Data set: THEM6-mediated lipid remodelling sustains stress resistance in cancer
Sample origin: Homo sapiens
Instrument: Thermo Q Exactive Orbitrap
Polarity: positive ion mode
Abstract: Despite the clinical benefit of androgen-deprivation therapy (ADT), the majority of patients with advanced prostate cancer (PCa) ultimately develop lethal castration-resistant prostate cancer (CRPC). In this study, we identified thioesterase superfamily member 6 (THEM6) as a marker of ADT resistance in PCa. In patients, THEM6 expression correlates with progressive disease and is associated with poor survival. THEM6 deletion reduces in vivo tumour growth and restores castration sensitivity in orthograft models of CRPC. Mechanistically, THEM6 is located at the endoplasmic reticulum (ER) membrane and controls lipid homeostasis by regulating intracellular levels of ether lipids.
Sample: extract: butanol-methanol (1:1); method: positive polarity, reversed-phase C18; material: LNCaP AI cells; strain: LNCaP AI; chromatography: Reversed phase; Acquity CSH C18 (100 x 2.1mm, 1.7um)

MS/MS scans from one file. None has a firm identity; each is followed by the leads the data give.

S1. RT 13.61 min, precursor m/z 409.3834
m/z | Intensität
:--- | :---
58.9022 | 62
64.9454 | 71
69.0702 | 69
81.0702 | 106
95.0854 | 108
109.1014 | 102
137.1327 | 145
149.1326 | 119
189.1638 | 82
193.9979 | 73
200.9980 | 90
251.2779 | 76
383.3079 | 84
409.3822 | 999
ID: Best ion formula, uncertain: C30H49+. Confidence 0.87.
Peak formulas, by exact mass: 69.0702: C5H9+; 81.0702: C6H9+; 95.0854: C7H11+; 109.1014: C8H13+; 137.1327: C10H17+; 149.1326: C11H17+; 189.1638: C14H21+; 409.3822: precursor

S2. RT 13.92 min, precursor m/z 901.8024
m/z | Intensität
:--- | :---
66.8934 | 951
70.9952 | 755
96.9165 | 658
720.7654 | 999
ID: Best ion formula, uncertain: C56H105N2O6+. This ion alone may not settle the call. Much of the strong signal is not assigned to this ion.

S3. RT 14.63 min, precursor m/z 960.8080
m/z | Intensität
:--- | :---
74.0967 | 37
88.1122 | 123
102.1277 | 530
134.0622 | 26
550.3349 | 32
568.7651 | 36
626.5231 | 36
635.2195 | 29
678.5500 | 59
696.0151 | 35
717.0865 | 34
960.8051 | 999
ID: By mass alone: 102.1277 C6H16N+, 88.1122 C5H14N+, 74.0967 C4H12N+.

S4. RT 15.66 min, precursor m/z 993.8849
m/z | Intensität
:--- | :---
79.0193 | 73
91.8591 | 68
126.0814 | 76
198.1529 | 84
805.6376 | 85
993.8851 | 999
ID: Composition C63H118NaO6+; not identified further. This ion alone may not settle the call.
